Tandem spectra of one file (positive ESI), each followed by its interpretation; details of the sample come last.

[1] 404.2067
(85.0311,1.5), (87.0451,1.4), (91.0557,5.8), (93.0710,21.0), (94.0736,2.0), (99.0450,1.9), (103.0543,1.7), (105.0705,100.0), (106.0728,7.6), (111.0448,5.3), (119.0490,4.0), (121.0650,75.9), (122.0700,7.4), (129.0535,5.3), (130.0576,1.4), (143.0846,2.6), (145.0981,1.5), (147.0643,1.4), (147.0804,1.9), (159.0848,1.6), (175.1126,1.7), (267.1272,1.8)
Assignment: Ion formula probably C22H30NO6+. A better scan would help confirm this. Confidence 0.74. Eluted at 316 s.
Peak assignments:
  129.0535: C6H9O3+
  121.0650: C8H9O+
  111.0448: C6H7O2+
  105.0705: C8H9+

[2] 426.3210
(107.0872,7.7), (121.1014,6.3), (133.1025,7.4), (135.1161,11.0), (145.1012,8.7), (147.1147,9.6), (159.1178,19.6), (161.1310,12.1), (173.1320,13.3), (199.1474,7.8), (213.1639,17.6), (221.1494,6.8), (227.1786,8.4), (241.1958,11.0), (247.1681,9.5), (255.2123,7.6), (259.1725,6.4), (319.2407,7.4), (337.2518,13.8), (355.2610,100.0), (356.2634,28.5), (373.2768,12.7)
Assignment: Tentatively Muricholic acid, CC(CCC(=O)O)C1CCC2C3C(O)C(O)C4CC(O)CCC4(C)C3CCC12C (C24H40O5, [M+NH4]+). A better scan would help confirm this. Confidence 0.68. Eluted at 300 s.
Possible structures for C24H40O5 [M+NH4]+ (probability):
  Muricholic acid, CC(CCC(=O)O)C1CCC2C3C(O)C(O)C4CC(O)CCC4(C)C3CCC12C 0.68
  CC(CCC(=O)O)C1CCC2C3C(O)CC4CC(O)CCC4(C)C3C(O)CC12C 0.04
  none of these 0.28
Peak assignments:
  355.2610: C24H35O2+ loss of H9NO3
  337.2518: C24H33O+ loss of H11NO4
  227.1786: C17H23+
  213.1639: C16H21+
  199.1474: C15H19+
  173.1320: C13H17+
  145.1012: C11H13+
  135.1161: C10H15+
  121.1014: C9H13+

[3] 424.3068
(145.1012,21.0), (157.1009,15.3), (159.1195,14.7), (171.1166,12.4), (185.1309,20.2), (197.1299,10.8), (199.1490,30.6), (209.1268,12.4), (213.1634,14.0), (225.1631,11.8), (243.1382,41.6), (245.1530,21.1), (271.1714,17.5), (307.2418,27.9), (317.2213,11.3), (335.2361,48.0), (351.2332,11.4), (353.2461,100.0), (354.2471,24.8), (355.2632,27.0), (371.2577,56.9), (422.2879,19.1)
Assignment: Ion C24H42NO5+, likely [M+NH4]+ of C24H38O5; structure open. Likely class: Steroids and steroid derivatives. A better scan would help confirm this. Confidence 0.83. Eluted at 294 s.
Possible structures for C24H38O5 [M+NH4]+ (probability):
  3-alpha-7-beta-12-keto, CC(CCC(=O)O)C1CCC2C3C(O)CC4CC(O)CCC4(C)C3CC(=O)C12C 0.31
  7-Ketodeoxycholic acid, CC(CCC(=O)O)C1CCC2C3C(=O)CC4CC(O)CCC4(C)C3CC(O)C12C 0.10
  CC(CCC(=O)O)C1CCC2C3C(=CC(O)C12C)C1(C)CCC(O)CC1CC3O 0.04
  none of these 0.55
Peak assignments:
  371.2577: C24H35O3+ loss of 2 H2O + NH3
  353.2461: C24H33O2+ loss of H9NO3
  335.2361: C24H31O+ loss of H11NO4
  307.2418: C23H31+
  225.1631: C17H21+
  213.1634: C16H21+
  171.1166: C13H15+
  157.1009: C12H13+
  145.1012: C11H13+

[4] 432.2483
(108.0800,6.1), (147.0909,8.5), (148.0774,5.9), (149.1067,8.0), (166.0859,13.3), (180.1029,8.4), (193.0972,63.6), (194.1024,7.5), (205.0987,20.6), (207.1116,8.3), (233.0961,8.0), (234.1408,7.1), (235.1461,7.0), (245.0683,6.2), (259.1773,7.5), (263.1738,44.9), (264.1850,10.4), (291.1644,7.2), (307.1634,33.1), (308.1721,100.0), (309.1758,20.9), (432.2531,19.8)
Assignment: Fragments with one fitting formula: 149.1067 C9H13N2+, 147.0909 C9H11N2+, 108.0800 C7H10N+. No formula scored well. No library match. Eluted at 230 s.

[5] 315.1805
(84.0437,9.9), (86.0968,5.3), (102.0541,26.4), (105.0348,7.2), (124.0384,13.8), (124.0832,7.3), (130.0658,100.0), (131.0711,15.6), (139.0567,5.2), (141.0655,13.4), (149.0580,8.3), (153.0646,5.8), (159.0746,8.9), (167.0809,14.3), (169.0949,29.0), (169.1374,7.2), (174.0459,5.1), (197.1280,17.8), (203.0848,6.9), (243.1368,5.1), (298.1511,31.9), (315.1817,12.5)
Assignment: Ion C17H23N4O2+, likely [M+H]+ of C17H22N4O2; structure open. A better scan would help confirm this. Confidence 0.85. Eluted at 44 s.
Peak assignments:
  315.1817: precursor
  197.1280: C10H17N2O2+
  167.0809: C8H11N2O2+
  153.0646: C7H9N2O2+
  141.0655: C6H9N2O2+
  130.0658: C9H8N+
  124.0384: C6H6NO2+
  102.0541: C4H8NO2+
  86.0968: C5H12N+
  84.0437: C4H6NO+

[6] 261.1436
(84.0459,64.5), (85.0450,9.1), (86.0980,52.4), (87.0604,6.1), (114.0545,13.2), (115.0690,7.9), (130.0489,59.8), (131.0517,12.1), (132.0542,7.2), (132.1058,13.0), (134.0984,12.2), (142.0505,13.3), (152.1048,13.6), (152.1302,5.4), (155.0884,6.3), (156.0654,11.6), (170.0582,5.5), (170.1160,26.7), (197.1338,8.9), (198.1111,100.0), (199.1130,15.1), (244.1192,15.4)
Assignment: The ion is C11H21N2O5+. A better scan would help confirm this. Eluted at 49 s.

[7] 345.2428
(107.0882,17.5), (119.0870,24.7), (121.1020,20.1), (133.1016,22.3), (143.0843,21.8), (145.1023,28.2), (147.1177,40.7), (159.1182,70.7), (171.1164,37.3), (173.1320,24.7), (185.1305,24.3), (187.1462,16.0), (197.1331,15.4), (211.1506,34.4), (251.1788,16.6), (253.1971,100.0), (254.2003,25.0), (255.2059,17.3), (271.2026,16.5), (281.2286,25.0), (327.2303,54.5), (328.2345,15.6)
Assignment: The ion is C22H33O3+. A better scan would help confirm this. Eluted at 259 s.

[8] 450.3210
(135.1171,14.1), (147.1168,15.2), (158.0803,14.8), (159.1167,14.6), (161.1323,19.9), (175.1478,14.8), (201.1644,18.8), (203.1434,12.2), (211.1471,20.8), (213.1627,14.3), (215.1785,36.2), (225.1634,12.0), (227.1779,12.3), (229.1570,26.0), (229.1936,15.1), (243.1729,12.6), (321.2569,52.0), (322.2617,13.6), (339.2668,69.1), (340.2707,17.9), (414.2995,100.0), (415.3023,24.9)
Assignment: [M+H]+ of C26H43NO5, probably Glycoursodeoxycholic acid, CC(CCC(=O)NCC(=O)O)C1CCC2C3C(O)CC4CC(O)CCC4(C)C3CCC12C. Confidence 0.81. Eluted at 323 s.
Possible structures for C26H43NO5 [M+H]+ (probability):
  Glycoursodeoxycholic acid, CC(CCC(=O)NCC(=O)O)C1CCC2C3C(O)CC4CC(O)CCC4(C)C3CCC12C 0.81
  glycodeoxycholic acid, CC(CCC(=O)NCC(=O)O)C1CCC2C3CCC4CC(O)CCC4(C)C3CC(O)C12C 0.03
  none of these 0.16
Peak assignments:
  414.2995: C26H40NO3+ loss of 2 H2O
  339.2668: C24H35O+
  321.2569: C24H33+
  243.1729: C17H23O+
  229.1936: C17H25+
  227.1779: C17H23+
  225.1634: C17H21+
  215.1785: C16H23+
  213.1627: C16H21+
  211.1471: C16H19+
  203.1434: C14H19O+
  175.1478: C13H19+
  161.1323: C12H17+
  159.1167: C12H15+
  158.0803: C7H12NO3+
  147.1168: C11H15+
  135.1171: C10H15+

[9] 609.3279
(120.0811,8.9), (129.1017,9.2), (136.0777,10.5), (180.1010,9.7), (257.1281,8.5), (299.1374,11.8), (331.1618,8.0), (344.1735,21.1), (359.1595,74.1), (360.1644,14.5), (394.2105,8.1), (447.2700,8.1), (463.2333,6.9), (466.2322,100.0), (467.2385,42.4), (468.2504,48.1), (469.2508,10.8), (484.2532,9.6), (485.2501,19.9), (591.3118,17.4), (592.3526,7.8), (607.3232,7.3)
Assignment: Ion C33H45N4O7+, likely [M+H]+ of C33H44N4O7; structure open. A better scan would help confirm this. Confidence 0.89. Eluted at 236 s.
Peak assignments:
  466.2322: C26H32N3O5+
  463.2333: C26H31N4O4+
  394.2105: C23H28N3O3+
  359.1595: C19H23N2O5+
  344.1735: C22H22N3O+
  299.1374: C17H19N2O3+
  257.1281: C15H17N2O2+
  180.1010: C10H14NO2+
  129.1017: C6H13N2O+
  120.0811: C8H10N+

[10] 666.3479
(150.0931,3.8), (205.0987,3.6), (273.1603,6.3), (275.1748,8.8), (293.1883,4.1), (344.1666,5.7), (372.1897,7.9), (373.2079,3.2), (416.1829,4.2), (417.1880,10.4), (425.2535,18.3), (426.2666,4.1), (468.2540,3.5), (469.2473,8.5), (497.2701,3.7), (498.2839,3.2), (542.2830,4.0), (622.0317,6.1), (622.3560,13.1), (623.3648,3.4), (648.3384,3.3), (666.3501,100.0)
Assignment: Losses from the precursor: H2O to 648.3384, CO2 to 622.3560. No formula scored well. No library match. Eluted at 257 s.

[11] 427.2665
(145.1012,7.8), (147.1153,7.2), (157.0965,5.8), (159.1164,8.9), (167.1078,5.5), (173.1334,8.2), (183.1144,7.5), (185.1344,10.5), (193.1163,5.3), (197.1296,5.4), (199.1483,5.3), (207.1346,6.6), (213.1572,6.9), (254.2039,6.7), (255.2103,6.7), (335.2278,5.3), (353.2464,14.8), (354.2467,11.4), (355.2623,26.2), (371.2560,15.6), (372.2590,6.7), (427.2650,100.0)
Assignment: Fragments with one fitting formula: 159.1164 C12H15+, 145.1012 C11H13+. No formula scored well. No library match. Eluted at 278 s.

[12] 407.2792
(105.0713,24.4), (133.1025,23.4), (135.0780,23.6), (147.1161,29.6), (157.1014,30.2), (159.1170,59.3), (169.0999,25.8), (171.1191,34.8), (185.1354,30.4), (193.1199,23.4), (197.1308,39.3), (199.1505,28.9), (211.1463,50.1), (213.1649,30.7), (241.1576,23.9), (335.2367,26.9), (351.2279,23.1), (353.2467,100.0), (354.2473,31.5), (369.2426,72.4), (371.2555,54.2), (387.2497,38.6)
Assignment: Ion C24H39O5+, likely [M+H]+ of C24H38O5; structure open. Eluted at 270 s.

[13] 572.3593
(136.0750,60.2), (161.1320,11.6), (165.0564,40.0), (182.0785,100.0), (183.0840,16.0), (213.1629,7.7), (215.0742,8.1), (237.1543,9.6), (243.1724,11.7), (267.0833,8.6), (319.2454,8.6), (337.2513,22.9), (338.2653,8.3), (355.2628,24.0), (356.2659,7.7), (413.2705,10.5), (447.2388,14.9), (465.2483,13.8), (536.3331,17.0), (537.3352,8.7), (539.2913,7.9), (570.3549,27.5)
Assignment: Ion formula probably C33H50NO7+. Confidence 0.80. Eluted at 288 s.
Peak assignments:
  447.2388: C25H35O7+
  355.2628: C24H35O2+
  337.2513: C24H33O+
  213.1629: C16H21+
  165.0564: C12H7N+•
  161.1320: C12H17+
  136.0750: C8H10NO+

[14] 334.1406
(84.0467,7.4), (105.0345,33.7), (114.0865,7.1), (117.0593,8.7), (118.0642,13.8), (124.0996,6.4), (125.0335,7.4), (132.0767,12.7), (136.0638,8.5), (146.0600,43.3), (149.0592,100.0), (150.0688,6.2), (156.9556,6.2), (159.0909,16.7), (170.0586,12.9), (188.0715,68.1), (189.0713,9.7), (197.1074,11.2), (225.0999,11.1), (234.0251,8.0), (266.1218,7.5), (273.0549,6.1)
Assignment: [M+H]+ of C16H19N3O5; a weak lead is Golotimod, NC(CCC(=O)NC(Cc1c[nH]c2ccccc12)C(=O)O)C(=O)O or something close to it. Likely class: Carboxylic acids and derivatives. A better scan would help confirm this. Confidence 0.65. Eluted at 132 s.
Possible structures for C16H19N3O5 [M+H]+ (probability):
  Golotimod, NC(CCC(=O)NC(Cc1c[nH]c2ccccc12)C(=O)O)C(=O)O 0.25
  O=C(CCCC(=O)NC(Cc1c[nH]c2ccccc12)C(=O)O)NO 0.05
  none of these 0.70
Peak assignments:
  225.0999: C11H15NO4+•
  197.1074: C13H13N2+
  159.0909: C10H11N2+
  149.0592: C9H9O2+
  146.0600: C9H8NO+
  132.0767: C4H10N3O2+
  125.0335: C5H5N2O2+
  118.0642: C8H8N+

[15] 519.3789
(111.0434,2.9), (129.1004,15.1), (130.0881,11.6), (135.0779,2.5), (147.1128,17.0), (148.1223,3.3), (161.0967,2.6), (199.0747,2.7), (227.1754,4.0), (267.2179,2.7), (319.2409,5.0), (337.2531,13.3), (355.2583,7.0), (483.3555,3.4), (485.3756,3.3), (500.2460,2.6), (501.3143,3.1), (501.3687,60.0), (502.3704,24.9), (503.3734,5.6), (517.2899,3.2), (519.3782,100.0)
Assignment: Ion C30H51N2O5+, likely [M+H]+ of C30H50N2O5; structure open. Confidence 0.81. Eluted at 281 s.
Possible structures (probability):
  Lys-bMCA, CC(CCC(=O)NC(CCCCN)C(=O)O)C1CCC2C3C(O)C(O)C4CC(O)CCC4(C)C3CCC12C as [M+H-H2O]+ (in silico) 0.12
  CC(CCC(=O)NC(CCCCN)C(=O)O)C12CCC3C4C(O)CC5CC(O)CCC5(C)C4CCC31C2 as [M+H]+ 0.05
  none of these 0.83
Peak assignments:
  519.3782: precursor
  501.3687: C30H49N2O4+ loss of H2O
  483.3555: C30H47N2O3+ loss of 2 H2O
  355.2583: C19H35N2O4+
  227.1754: C12H23N2O2+
  199.0747: C13H11O2+
  161.0967: C11H13O+
  147.1128: C6H15N2O2+
  111.0434: C6H7O2+

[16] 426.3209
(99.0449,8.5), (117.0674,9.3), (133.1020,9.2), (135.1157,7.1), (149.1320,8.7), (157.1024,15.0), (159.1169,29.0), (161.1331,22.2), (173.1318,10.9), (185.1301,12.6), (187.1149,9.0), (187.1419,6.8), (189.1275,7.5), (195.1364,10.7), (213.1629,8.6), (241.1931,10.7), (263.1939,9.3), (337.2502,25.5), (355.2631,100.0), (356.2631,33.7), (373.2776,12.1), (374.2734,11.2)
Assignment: [M+NH4]+ of C24H40O5; a weak lead is cholic acid, CC(CCC(=O)O)C1CCC2C3C(O)CC4CC(O)CCC4(C)C3CC(O)C12C or something close to it. Confidence 0.70. Eluted at 300 s.
Possible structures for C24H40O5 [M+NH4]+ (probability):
  Muricholic acid, CC(CCC(=O)O)C1CCC2C3C(O)C(O)C4CC(O)CCC4(C)C3CCC12C 0.28
  cholic acid, CC(CCC(=O)O)C1CCC2C3C(O)CC4CC(O)CCC4(C)C3CC(O)C12C 0.08
  1,3,12-Trihydroxycholan-24-oic acid, CC(CCC(=O)O)C1CCC2C3CCC4CC(O)CC(O)C4(C)C3CC(O)C12C 0.06
  CC(CCC(=O)O)C1CC(O)C2C3CCC4CC(O)CCC4(C)C3C(O)CC12C 0.04
  CC(CCC(=O)O)C1CCC2C3C(O)CC4CCC(O)CC4(C)C3CC(O)C12C 0.04
  none of these 0.50
Peak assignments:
  355.2631: C24H35O2+ loss of H9NO3
  213.1629: C16H21+
  189.1275: C13H17O+
  173.1318: C13H17+
  161.1331: C12H17+
  159.1169: C12H15+
  149.1320: C11H17+
  135.1157: C10H15+

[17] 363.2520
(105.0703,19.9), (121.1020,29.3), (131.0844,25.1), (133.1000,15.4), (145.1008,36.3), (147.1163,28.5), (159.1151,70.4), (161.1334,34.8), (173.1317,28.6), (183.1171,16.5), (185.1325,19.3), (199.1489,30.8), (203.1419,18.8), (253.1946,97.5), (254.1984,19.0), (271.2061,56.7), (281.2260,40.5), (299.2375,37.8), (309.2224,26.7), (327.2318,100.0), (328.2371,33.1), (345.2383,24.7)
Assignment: Ion C22H35O4+, likely [M+H]+ of C22H34O4; structure open. Likely class: Steroids and steroid derivatives. Confidence 0.83. Eluted at 266 s.
Possible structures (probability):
  Dinorhyocholic acid, CC(C(=O)O)C1CCC2C3C(O)C(O)C4CC(O)CCC4(C)C3CCC12C as [M+H-H2O]+ 0.12
  CC1C(=O)OC2CC3C4CCC5CC(O)C(O)CC5(C)C4CCC3(C)C21 as [M+H]+ 0.09
  CC(C(=O)O)C1CCC2C3CCC4CC(O)CCC4(C)C3C(=O)CC12C as [M+H]+ 0.08
  Dinoravicholic acid, CC(C(=O)O)C1C(O)CC2C3C(O)CC4CC(O)CCC4(C)C3CCC21C as [M+H-H2O]+ 0.07
  none of these 0.64
Peak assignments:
  327.2318: C22H31O2+ loss of 2 H2O
  299.2375: C21H31O+ loss of CH2O2 + H2O
  281.2260: C21H29+ loss of CH6O4
  271.2061: C19H27O+ loss of C3H8O3
  253.1946: C19H25+
  203.1419: C14H19O+
  185.1325: C14H17+
  183.1171: C14H15+
  173.1317: C13H17+
  147.1163: C11H15+
  145.1008: C11H13+
  133.1000: C10H13+
  131.0844: C10H11+
  105.0703: C8H9+

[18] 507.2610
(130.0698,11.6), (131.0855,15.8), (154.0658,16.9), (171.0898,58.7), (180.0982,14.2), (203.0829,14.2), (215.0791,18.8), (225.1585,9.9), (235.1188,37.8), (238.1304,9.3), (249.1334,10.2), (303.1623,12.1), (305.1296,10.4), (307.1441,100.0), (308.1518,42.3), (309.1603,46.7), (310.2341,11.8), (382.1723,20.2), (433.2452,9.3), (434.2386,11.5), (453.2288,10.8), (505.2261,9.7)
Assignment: Losses from the precursor: 3 H2O to 453.2288. Fragments with one fitting formula: 131.0855 C10H11+. No formula scored well. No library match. Eluted at 259 s.

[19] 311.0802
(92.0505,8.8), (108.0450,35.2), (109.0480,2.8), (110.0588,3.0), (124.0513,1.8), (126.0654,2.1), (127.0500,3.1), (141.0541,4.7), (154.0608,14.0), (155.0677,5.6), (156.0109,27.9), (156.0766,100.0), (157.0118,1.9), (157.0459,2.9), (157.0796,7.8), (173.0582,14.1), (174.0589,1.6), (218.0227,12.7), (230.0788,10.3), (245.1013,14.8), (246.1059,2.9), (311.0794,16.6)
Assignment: [M+H]+ of C12H14N4O4S, probably Sulfadimethoxine, COc1cc(NS(=O)(=O)c2ccc(N)cc2)nc(OC)n1. Likely class: Benzene and substituted derivatives. Confidence 0.78. Eluted at 229 s.
Possible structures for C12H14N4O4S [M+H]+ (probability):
  Sulfadimethoxine, COc1cc(NS(=O)(=O)c2ccc(N)cc2)nc(OC)n1 0.78
  sulphamoprine, COc1cc(OC)nc(NS(=O)(=O)c2ccc(N)cc2)n1 0.09
  Sulfadoxine, COc1ncnc(NS(=O)(=O)c2ccc(N)cc2)c1OC 0.05
  none of these 0.08
Peak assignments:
  311.0794: precursor
  230.0788: C11H10N4O2+•
  218.0227: C6H8N3O4S+ loss of C6H7N
  173.0582: C9H7N3O+•
  156.0766: C6H10N3O2+
  156.0109: C6H6NO2S+
  154.0608: C6H8N3O2+
  141.0541: C7H9O3+
  108.0450: C6H6NO+

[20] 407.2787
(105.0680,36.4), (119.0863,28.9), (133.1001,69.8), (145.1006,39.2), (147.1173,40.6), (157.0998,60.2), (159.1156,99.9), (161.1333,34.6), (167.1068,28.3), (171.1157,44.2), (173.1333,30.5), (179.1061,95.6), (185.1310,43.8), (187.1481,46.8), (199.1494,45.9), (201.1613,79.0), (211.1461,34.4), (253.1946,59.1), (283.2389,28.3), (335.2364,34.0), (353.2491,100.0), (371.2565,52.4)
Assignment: The ion is C24H39O5+. A better scan would help confirm this. Eluted at 252 s.

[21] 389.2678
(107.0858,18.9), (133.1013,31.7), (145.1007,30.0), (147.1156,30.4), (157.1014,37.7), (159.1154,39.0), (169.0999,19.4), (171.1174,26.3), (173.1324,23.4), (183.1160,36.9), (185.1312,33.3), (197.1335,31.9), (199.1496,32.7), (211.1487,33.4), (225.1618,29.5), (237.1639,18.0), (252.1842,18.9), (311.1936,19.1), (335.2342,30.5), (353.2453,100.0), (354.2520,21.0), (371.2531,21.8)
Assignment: Ion formula probably C24H37O4+. Likely class: Steroids and steroid derivatives. Confidence 0.67. Eluted at 255 s.
Peak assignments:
  353.2453: C24H33O2+ loss of 2 H2O
  211.1487: C16H19+
  185.1312: C14H17+
  183.1160: C14H15+
  173.1324: C13H17+
  171.1174: C13H15+
  169.0999: C13H13+
  157.1014: C12H13+
  147.1156: C11H15+
  145.1007: C11H13+
  133.1013: C10H13+
  107.0858: C8H11+

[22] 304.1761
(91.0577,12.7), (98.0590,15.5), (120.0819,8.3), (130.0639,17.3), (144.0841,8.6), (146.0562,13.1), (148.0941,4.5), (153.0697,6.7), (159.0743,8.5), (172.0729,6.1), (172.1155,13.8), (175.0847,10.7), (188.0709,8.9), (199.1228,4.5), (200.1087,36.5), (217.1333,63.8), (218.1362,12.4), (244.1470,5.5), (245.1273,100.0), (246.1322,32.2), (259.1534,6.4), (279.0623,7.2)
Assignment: [M+H]+ of C15H21N5O2; probably N=C(N)NCCCC1NC(=O)C(Cc2ccccc2)NC1=O or a near isomer. Likely class: Carboxylic acids and derivatives. A better scan would help confirm this. Confidence 0.71. Eluted at 51 s.
Possible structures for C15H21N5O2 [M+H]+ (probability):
  N=C(N)NCCCC1NC(=O)C(Cc2ccccc2)NC1=O 0.71
  none of these 0.29
Peak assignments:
  245.1273: C14H17N2O2+ loss of CH5N3
  217.1333: C13H17N2O+ loss of C2H5N3O
  199.1228: C13H15N2+
  188.0709: C11H10NO2+
  175.0847: C8H9N5+•
  153.0697: C12H9+
  130.0639: C9H8N+
  98.0590: C5H8NO+

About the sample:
Organism: Mus musculus
Instrument: impact
Run details: material: caecum tissue; extract: methanol-water (1:1); method: C18 RP-UHPLC, Bruker Maxis Impact, positive ESI; health: healthy
Title: SEED Grants - Intestinal FXR agonism protects against colon cancer via secondary metabolites communication
MassIVE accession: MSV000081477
